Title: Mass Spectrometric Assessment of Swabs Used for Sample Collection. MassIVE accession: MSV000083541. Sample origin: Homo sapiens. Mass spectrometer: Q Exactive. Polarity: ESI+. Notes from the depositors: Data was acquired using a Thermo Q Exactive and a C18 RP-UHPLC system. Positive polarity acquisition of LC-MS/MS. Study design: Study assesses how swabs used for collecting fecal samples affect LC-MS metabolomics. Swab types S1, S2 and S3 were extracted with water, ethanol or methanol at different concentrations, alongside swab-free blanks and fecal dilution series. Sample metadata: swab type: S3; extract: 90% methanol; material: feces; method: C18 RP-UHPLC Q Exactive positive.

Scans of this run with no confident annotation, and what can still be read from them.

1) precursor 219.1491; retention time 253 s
219.151 100 C13H19N2O+ (precursor)
107.086 12 C8H11+
108.045 11 C6H6NO+
192.138 9 C12H18NO+ loss of HCN
79.055 7 C6H7+
70.066 7 C4H8N+
159.117 7 C12H15+ loss of CH4N2O
105.070 6 C8H9+
105.034 6 C7H5O+
131.086 6 C10H11+ loss of C3H8N2O
95.086 6 C7H11+
145.102 5 C11H13+ loss of C2H6N2O
81.070 5 C6H9+
86.060 5 C4H8NO+
93.070 5 C7H9+
161.096 4 C11H13O+ loss of C2H6N2
119.085 4 C9H11+
159.081 4 C11H11O+ loss of C2H8N2
133.102 4
91.055 3 C7H7+
149.097 3 C10H13O+ loss of C3H6N2
189.092 3
173.133 3
96.045 3 C5H6NO+
95.050 3 C6H7O+
201.128 3
109.065 3 C7H9O+
135.081 3 C9H11O+ loss of C4H8N2
Tentative composition C13H19N2O+.

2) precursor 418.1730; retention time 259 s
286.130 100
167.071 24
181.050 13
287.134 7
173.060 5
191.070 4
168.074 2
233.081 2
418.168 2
Precursor loses C5H8O4 to 286.130. Fragments with one fitting formula: 167.071 C9H11O3+.

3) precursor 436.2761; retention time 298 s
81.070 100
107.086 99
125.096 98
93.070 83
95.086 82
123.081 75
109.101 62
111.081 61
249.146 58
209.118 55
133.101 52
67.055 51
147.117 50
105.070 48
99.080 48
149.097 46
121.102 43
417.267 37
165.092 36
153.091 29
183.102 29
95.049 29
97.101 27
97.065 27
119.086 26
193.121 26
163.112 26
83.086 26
Fragments with one fitting formula: 163.112 C11H15O+, 153.091 C9H13O2+, 149.097 C10H13O+, 147.117 C11H15+, 123.081 C8H11O+, 119.086 C9H11+, 111.081 C7H11O+, 109.101 C8H13+, 107.086 C8H11+, 105.070 C8H9+, 99.080 C6H11O+, 97.101 C7H13+, 97.065 C6H9O+, 95.086 C7H11+, 95.049 C6H7O+, 93.070 C7H9+, 83.086 C6H11+, 81.070 C6H9+, 67.055 C5H7+.
